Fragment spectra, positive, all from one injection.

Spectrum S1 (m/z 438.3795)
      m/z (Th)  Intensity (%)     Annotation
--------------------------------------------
        71.086              1
        87.044              2
        89.060            100
       133.086             59
       151.097              6     C6H15O4+
       154.123              1
       177.112              7
       195.123              6     C8H19O5+
       239.149             63    C10H23O6+
       306.280              3
Annotation?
Likely formula C23H48O6 ([M+NH4]+, ion C23H52NO6+). Likely class: Organooxygen compounds. Retention 11.5 min.
Structure candidates for C23H48O6 [M+NH4]+, most likely first: 2-[2-[2-[2-(2-tridecoxyethoxy)ethoxy]ethoxy]ethoxy]ethanol, CCCCCCCCCCCCCOCCOCCOCCOCCOCCO, p=0.20; CCCCCCCCCCCC(C)OCCOCCOCCOCCOCCO (in silico), p=0.11; other, p=0.69

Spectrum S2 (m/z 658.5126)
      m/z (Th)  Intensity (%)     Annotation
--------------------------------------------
        87.044              8      C4H7O2+
        89.060            100      C4H9O2+
       117.091              1
       131.070              3
       133.086             66     C6H13O3+
       175.096              2
       177.112             14     C8H17O4+
       221.139              4
       239.149              2
       265.165              2
       283.176              2
       309.191              1
       327.201              2
       371.228              2
       415.254              3
       459.279             30   C20H43O11+
       658.509              3    precursor
Which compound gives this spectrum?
Likely formula C33H68O11 ([M+NH4]+, ion C33H72NO11+). Retention 11.5 min.
Structure candidates for C33H68O11 [M+NH4]+, most likely first: C13-Alcohol-10-ethoxylate, CCCCCCCCCCCCCOCCOCCOCCOCCOCCOCCOCCOCCOCCOCCO, p=0.23; CCCCCCCCCCCC(C)OCCOCCOCCOCCOCCOCCOCCOCCOCCOCCO, p=0.20; CC(C)CCCCCCCCCCOCCOCCOCCOCCOCCOCCOCCOCCOCCOCCO, p=0.05; other, p=0.52

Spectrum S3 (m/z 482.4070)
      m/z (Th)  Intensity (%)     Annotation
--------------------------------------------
        87.044              2
        89.060            100
       133.086             57
       151.097              1
       177.112             13
       195.123              6     C8H19O5+
       221.139              1
       239.149              5    C10H23O6+
       283.176             64    C12H27O7+
Which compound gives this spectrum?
Likely formula C25H52O7 ([M+NH4]+, ion C25H56NO7+). Retention 11.5 min.
Structure candidates for C25H52O7 [M+NH4]+, most likely first: CCCCCCCCCCCCCOCCOCCOCCOCCOCCOCCO, p=0.27; CCCCCCCCCCCC(C)OCCOCCOCCOCCOCCOCCO (in silico), p=0.08; other, p=0.65

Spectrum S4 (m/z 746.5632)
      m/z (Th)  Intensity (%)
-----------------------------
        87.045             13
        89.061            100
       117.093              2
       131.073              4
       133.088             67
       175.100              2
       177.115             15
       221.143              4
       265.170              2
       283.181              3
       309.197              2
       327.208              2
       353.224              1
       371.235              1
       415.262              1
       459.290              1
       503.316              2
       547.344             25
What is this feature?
Best ion formula, uncertain: C37H80NO13+. Retention 11.5 min.

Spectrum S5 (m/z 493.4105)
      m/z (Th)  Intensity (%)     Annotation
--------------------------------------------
        69.070              8        C5H9+
        71.085             37       C5H11+
        75.044             12      C3H7O2+
        81.070              5        C6H9+
        87.044             10      C4H7O2+
        89.060            100
        95.085              5       C7H11+
       101.060             11      C5H9O2+
       109.101              9       C8H13+
       119.070              6     C5H11O3+
       133.086             32
       151.097              7     C6H15O4+
       155.031              5
       177.113             12
       195.123             12     C8H19O5+
       269.161             21    C11H25O7+
       381.287              5
       413.326              6    C24H45O5+
Identity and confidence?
Likely formula C27H56O7 ([M+H]+, ion C27H57O7+). Retention 11.5 min.
Structure candidates for C27H56O7 [M+H]+, most likely first: CCCCCCCCCCCCCCCCOCC(O)COCCOCCOCCOCCO (in silico), p=0.09; CCCCC(CC)COCC(COCCOCCOCCOCCO)OCC(CC)CCCC (in silico), p=0.04; other, p=0.87

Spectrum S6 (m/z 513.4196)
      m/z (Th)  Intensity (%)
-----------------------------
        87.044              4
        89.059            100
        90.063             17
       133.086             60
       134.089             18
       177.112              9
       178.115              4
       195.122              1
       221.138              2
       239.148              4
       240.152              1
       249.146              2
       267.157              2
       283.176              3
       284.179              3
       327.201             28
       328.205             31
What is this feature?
Likely formula C26H54O8 ([M+NH4]+, ion C26H58NO8+). What was isolated is the M+1 isotope of that ion. Retention 11.5 min.

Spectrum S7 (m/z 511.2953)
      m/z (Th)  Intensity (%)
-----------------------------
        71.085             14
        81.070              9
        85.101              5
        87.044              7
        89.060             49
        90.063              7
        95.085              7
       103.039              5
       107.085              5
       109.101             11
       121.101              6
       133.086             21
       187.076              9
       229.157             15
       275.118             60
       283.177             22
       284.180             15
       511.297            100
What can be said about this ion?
Ranked ion formulas (unconfirmed): C25H43N4O5S+ (score 0.15, explains 93%). Fragments with one fitting formula: 133.086 C6H13O3+, 121.101 C9H13+, 109.101 C8H13+, 107.085 C8H11+, 103.039 C4H7O3+, 95.085 C7H11+, 89.060 C4H9O2+, 87.044 C4H7O2+, 85.101 C6H13+, 81.070 C6H9+, 71.085 C5H11+. Possible markers: 133.086 (polyethylene glycol unit), 89.060 (polyethylene glycol unit). Retention 11.5 min.

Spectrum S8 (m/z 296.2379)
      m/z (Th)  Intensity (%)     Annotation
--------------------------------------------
        57.070             21        C4H9+
        67.054              9        C5H7+
        69.070             25        C5H9+
        71.085              7       C5H11+
        81.069             11        C6H9+
        83.085             19       C6H11+
        95.085             17       C7H11+
        97.101             11       C7H13+
       100.075              8
       109.101              8       C8H13+
       114.091              9
       120.080             12      C8H10N+
       134.096              7      C9H12N+
       135.117              8      C10H15+
       148.112             78     C10H14N+
       162.127             18     C11H16N+
       210.128             48     C15H16N+
       296.237            100    precursor
Best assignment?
Likely formula C21H29N ([M+H]+, ion C21H30N+). A better scan would help confirm this. Retention 11.5 min.

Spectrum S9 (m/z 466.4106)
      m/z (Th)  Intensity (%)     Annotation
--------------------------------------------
        71.085             25       C5H11+
        75.044              4      C3H7O2+
        85.101              4       C6H13+
        87.044             10      C4H7O2+
        89.059            100
        95.085              3
       101.059              7      C5H9O2+
       103.039              7      C4H7O3+
       119.070              8     C5H11O3+
       131.070              3
       131.106              3
       133.086             71
       151.096             13     C6H15O4+
       207.123              8     C9H19O5+
       225.134             52     C9H21O6+
       239.149             18    C10H23O6+
       253.129              4
       337.259             16    C17H37O6+
Identity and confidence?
[M+NH4]+ of C25H52O6; a weak lead is CCCCCCCCCCCCCCCOCCOCCOCCOCCOCCO or something close to it. Retention 11.5 min.
Structure candidates for C25H52O6 [M+NH4]+, most likely first: CCCCCCCCCCCCCCCOCCOCCOCCOCCOCCO, p=0.50; other, p=0.50

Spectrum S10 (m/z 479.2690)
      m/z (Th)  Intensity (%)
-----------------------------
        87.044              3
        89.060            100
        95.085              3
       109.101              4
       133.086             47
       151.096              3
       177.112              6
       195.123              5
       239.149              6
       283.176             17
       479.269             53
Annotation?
Best ion formula, uncertain: C28H41NaO3P+. This ion alone may not settle the call. Retention 11.6 min.

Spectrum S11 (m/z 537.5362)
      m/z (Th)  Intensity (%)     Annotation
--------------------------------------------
       281.296             34    C18H37N2+
       282.279            100    C18H36NO+
       299.306             34   C18H39N2O+
       537.536              6    precursor
Identity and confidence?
Likely N-[2-(hexadecanoylamino)ethyl]hexadecanamide, CCCCCCCCCCCCCCCC(=O)NCCNC(=O)CCCCCCCCCCCCCCC or a close isomer (C34H68N2O2, [M+H]+). Retention 11.6 min.
Structure candidates for C34H68N2O2 [M+H]+, most likely first: N-[2-(hexadecanoylamino)ethyl]hexadecanamide, CCCCCCCCCCCCCCCC(=O)NCCNC(=O)CCCCCCCCCCCCCCC, p=0.73; 2-hexyl-N-[2-(2-hexyldecanoylamino)ethyl]decanamide, CCCCCCCCC(CCCCCC)C(=O)NCCNC(=O)C(CCCCCC)CCCCCCCC, p=0.04; other, p=0.23

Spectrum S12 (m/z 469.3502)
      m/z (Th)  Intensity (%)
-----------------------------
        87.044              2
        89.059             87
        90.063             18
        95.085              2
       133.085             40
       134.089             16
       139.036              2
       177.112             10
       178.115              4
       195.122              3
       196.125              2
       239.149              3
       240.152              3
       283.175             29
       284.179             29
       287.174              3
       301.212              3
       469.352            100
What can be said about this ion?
Best ion formula, uncertain: C25H50NaO6+. Retention 11.6 min.

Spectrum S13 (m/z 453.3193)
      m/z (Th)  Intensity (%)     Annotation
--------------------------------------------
        89.059             28
        90.063              6
        95.085              1       C7H11+
       107.070              1
       133.086             16
       134.089              7
       151.096              2
       177.112              2
       195.123              1
       196.127              1
       239.149             17    C10H23O6+
       240.152             12
       453.319            100    precursor
What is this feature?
Best ion formula, uncertain: C24H46NaO6+. Retention 11.6 min.
Structure candidates for C24H46O6 [M+Na]+, most likely first: Sorbitan stearate, CCCCCCCCCCCCCCCCCC(=O)OCC(O)C1OCC(O)C1O, p=0.17; Diglyceryl monooleate, CCCCCCCCC=CCCCCCCCC(=O)OCC(O)COCC(O)CO, p=0.04; 2-(hydroxymethyl)-6-[(Z)-octadec-9-enoxy]oxane-3,4,5-triol, CCCCCCCCC=CCCCCCCCCOC1OC(CO)C(O)C(O)C1O, p=0.03; other, p=0.76

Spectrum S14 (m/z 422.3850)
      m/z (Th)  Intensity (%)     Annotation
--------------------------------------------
        69.070              4
        71.086             22       C5H11+
        87.044             15      C4H7O2+
        89.060            100
       101.060              6      C5H9O2+
       103.040              5      C4H7O3+
       103.076              4
       107.071             11     C4H11O3+
       119.071              4     C5H11O3+
       133.087             24
       134.090              4
       145.087              6     C7H13O3+
       163.098             13
       177.113              6
       181.109             47
       195.124             52
       239.151              5
       377.269              5
What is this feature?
Best ion formula, uncertain: C23H52NO5+. Retention 11.6 min.

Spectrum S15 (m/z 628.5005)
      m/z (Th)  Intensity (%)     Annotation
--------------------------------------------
        87.044              6      C4H7O2+
        89.060            100      C4H9O2+
       131.070              2
       133.086             63     C6H13O3+
       175.097              1
       177.112             13     C8H17O4+
       221.139              4
       223.064              1
       239.149              1
       265.165              1
       283.176              2
       285.010              1
       309.190              1
       327.202              3
       355.070              3
       371.228              3
       415.254             35   C18H39O10+
       628.498              2    precursor
Identity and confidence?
[M+NH4]+ of C32H66O10; a weak lead is CCCCCCCCCCCCCCOCCOCCOCCOCCOCCOCCOCCOCCOCCO or something close to it. Retention 11.6 min.
Structure candidates for C32H66O10 [M+NH4]+, most likely first: CCCCCCCCCCCCCCOCCOCCOCCOCCOCCOCCOCCOCCOCCO, p=0.65; other, p=0.35

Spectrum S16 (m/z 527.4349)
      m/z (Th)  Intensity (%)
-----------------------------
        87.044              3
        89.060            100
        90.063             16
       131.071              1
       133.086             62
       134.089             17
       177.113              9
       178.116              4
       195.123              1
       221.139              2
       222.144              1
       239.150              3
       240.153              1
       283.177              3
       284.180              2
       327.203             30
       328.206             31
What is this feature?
Likely formula C27H56O8 ([M+NH4]+, ion C27H60NO8+). What was isolated is the M+1 isotope of that ion. Retention 11.7 min.

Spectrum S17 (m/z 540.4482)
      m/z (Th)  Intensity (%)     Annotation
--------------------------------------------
        87.044              4
        89.060            100
       131.070              1
       133.086             68
       177.112             12
       195.123              2
       221.139              3
       239.149              5    C10H23O6+
       283.176              5    C12H27O7+
       327.202             57    C14H31O8+
Identity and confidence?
[M+NH4]+ of C28H58O8; a weak lead is CCCCCCCCCCCCCCOCCOCCOCCOCCOCCOCCOCCO or something close to it. Likely class: Organooxygen compounds. Retention 11.7 min.
Structure candidates for C28H58O8 [M+NH4]+, most likely first: CCCCCCCCCCCCCCOCCOCCOCCOCCOCCOCCOCCO, p=0.61; other, p=0.39

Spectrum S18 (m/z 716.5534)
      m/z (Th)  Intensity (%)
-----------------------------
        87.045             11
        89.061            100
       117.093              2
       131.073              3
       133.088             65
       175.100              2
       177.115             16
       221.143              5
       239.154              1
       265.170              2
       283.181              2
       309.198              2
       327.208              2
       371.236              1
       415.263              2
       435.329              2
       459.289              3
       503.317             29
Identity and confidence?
Best ion formula, uncertain: C36H78NO12+. A better scan would help confirm this. Retention 11.7 min.

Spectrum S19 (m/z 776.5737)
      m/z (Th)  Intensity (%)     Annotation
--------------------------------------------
        87.044             15      C4H7O2+
        89.060            100      C4H9O2+
       117.092              3
       131.070              5     C6H11O3+
       133.086             85     C6H13O3+
       175.097              6     C8H15O4+
       177.112             21     C8H17O4+
       197.081              8    C10H13O4+
       221.139              7    C10H21O5+
       235.098              2
       237.112              2
       265.165              4
       283.177              3
       309.191              3
       353.221              3
       459.283              3
       591.362             29   C26H55O14+
       776.578             10    precursor
Identity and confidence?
Best ion formula, uncertain: C38H82NO14+. Likely class: Organooxygen compounds. Retention 11.7 min.
Structure candidates for C38H78O14 [M+NH4]+, most likely first: CCCCCCCCCCCCOCCOCCOCCOCCOCCOCCOCCOCCOCCOCCOCCOCCOCCO, p=0.42; other, p=0.58

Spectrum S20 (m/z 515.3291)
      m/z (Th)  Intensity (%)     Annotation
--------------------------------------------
        89.060              3
       123.041              2
       133.086              2
       197.036              6    C9H10O3P+
       215.047              2
       249.147              4
       253.099              1
       267.157              4
       291.079             23   C15H16O4P+
       347.141             57   C19H24O4P+
       373.272              2
       385.193              1
       403.204            100   C23H32O4P+
       441.257              1
       459.266             32   C27H40O4P+
       515.331              8    precursor
What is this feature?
Likely formula C31H47O4P ([M+H]+, ion C31H48O4P+). Retention 11.7 min.

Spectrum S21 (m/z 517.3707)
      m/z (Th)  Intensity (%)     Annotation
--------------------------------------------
        81.070              1        C6H9+
        89.060              1      C4H9O2+
        95.086              1       C7H11+
       109.101              5       C8H13+
       123.042             10
       125.058              2   C5H10NaO2+
       167.105              3   C8H16NaO2+
       251.162             20
       269.173             29  C13H26NaO4+
       289.215              3
       293.056              1
       315.230              2
       331.224              2
       349.116              1
       373.271             13
       404.206              1
       405.184              3
       517.369            100    precursor
Best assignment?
Best ion formula, uncertain: C26H54NaO8+. This ion alone may not settle the call. Retention 11.7 min.

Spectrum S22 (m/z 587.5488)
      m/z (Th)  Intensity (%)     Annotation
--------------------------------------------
        81.070              1        C6H9+
        89.059             13
        90.062              2
        91.064              1
        95.085              2       C7H11+
       133.085              8
       134.089              2
       149.059              1
       177.112              2
       259.172             12
       311.260              1
       372.231              1
       373.233              1
       374.234              2
       389.907              1
       519.260              1
       556.632              1
       587.548            100    precursor
Annotation?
[M+Na]+ of C36H72N2O2; a weak lead is N-[2-(hexadecanoylamino)ethyl]octadecanamide, CCCCCCCCCCCCCCCCCC(=O)NCCNC(=O)CCCCCCCCCCCCCCC or something close to it. This ion alone may not settle the call. Retention 11.7 min.

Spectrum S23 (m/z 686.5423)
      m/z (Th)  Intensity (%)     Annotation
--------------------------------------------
        81.069              3
        83.085              4
        85.101              7       C6H13+
        87.044             16      C4H7O2+
        89.060            100      C4H9O2+
        97.101              5       C7H13+
       103.039              4
       117.091              6     C6H13O2+
       131.071              4
       133.086             55     C6H13O3+
       176.885              2
       177.112             16     C8H17O4+
       221.139              3
       283.175              3
       298.281              2
       299.293              4
       343.318              3
       459.281             10   C20H43O11+
What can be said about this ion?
Likely formula C35H72O11 ([M+NH4]+, ion C35H76NO11+). Retention 11.7 min.
Structure candidates for C35H72O11 [M+NH4]+, most likely first: CCCCCCCCCCCCCCCOCCOCCOCCOCCOCCOCCOCCOCCOCCOCCO, p=0.33; CCCCCCCCCCCCCC(C)OCCOCCOCCOCCOCCOCCOCCOCCOCCOCCO (in silico), p=0.04; other, p=0.63

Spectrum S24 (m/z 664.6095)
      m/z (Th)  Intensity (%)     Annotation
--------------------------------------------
        87.044              6      C4H7O2+
        89.060            100
       117.091              3
       133.086             59
       177.112             13
       195.122              6     C8H19O5+
       227.200              2
       239.149              8    C10H23O6+
       283.176             98    C12H27O7+
       384.144              4
       439.203              6
       440.207              9
       495.266              8
       496.268             20
       551.327              3
       552.331             11
       608.393              7
       664.604              9    precursor
Which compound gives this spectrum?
Best ion formula, uncertain: C38H82NO7+. Retention 11.8 min.
Structure candidates for C38H78O7 [M+NH4]+, most likely first: CCCCCCCCCCCCCOCCOCCOCCOCCOCCOCCOCCCCCCCCCCCCC, p=0.13; CCCCCCCCCCCCCCCCCCCCCCCCCCOCCOCCOCCOCCOCCOCCO (in silico), p=0.06; other, p=0.81

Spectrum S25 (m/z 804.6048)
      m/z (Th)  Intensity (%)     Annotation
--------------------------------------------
        87.045             15      C4H7O2+
        89.060            100      C4H9O2+
       117.092              2
       131.071              6     C6H11O3+
       133.087             87     C6H13O3+
       175.098              4
       177.114             23
       221.141              7
       265.166              4
       283.178              3
       309.194              4
       327.205              2
       353.223              3
       459.282              2
       547.339              4
       572.386              2
       591.365             34
       804.611             17    precursor
Best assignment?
Best ion formula, uncertain: C40H86NO14+. Retention 11.8 min.
Structure candidates for C40H82O14 [M+NH4]+, most likely first: CCCCCCCCCCCCCCOCCOCCOCCOCCOCCOCCOCCOCCOCCOCCOCCOCCOCCO, p=0.42; other, p=0.58

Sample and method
Sample origin: Streptomyces coelicolor
MS platform: Orbitrap ID-X
Preparation in this study: Culture extracts made by butanol extraction, XAD resin adsorption or methanol pellet extraction; non-targeted LC-MS/MS on an Orbitrap ID-X.
This injection: extract: butanol; method: Orbitrap ID-X LC-MS/MS
Project: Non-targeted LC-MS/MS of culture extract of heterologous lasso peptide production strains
